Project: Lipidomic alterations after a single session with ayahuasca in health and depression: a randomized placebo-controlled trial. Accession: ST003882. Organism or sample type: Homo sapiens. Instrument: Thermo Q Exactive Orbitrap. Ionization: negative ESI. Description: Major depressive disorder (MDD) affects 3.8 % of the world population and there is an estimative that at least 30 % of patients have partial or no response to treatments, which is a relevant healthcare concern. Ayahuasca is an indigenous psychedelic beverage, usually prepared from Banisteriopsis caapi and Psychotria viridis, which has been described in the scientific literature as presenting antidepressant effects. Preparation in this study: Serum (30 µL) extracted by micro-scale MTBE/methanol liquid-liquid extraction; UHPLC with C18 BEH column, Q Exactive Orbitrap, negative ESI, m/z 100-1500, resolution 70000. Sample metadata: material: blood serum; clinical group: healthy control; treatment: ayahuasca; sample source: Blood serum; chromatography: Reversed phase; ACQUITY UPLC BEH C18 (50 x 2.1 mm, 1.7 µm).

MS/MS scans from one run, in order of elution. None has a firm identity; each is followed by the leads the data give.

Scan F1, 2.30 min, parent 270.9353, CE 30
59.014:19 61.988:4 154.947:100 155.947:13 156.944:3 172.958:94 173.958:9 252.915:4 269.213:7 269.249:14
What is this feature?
Reads as inorganic or metal-containing ion.

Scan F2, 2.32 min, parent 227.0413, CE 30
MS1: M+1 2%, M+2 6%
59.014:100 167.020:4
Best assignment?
Low-mass fragments fit 59.014 C2H3O2-. Formula candidates: C7H15O4S2- 0.26; C6H11O9- 0.23.

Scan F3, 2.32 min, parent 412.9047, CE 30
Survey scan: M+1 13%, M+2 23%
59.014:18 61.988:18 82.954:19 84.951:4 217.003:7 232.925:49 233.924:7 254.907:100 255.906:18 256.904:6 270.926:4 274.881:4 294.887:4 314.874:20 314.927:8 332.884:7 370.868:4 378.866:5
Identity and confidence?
Reads as inorganic or metal-containing ion.

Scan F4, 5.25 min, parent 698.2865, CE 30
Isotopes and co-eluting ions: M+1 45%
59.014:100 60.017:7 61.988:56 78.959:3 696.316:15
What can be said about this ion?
Low-mass fragments fit 59.014 C2H3O2-. Formula candidates: C33H50NO11P2- 0.50.

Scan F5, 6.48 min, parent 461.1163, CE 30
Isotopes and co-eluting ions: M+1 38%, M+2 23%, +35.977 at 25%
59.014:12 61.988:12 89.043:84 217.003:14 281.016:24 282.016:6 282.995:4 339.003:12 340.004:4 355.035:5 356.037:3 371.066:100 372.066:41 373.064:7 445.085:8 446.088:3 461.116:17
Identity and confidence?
Low-mass fragments fit 59.014 C2H3O2-. Formula candidates: C23H20F3N2O3S- 0.42.

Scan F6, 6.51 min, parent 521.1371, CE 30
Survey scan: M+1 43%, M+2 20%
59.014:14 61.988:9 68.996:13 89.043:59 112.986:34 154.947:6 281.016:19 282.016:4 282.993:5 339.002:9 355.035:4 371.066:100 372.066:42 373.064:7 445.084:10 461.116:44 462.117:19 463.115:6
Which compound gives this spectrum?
Losses from the precursor: C2H4O2 to 461.116. Low-mass fragments fit 59.014 C2H3O2-.

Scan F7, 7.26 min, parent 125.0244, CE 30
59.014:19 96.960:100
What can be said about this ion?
Ion formula probably C6H5O3-. The spectrum may be mixed.

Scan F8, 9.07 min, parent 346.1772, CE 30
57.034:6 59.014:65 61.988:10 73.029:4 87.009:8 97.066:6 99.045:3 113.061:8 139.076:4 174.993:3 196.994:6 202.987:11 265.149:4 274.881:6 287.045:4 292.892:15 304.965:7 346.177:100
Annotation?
Low-mass fragments fit 139.076 C8H11O2-, 113.061 C6H9O2-, 99.045 C5H7O2-, 97.066 C6H9O-, 87.009 C3H3O3-, 73.029 C3H5O2-, 59.014 C2H3O2-, 57.034 C3H5O-. Formula candidates: C18H24N3O4- 0.42.
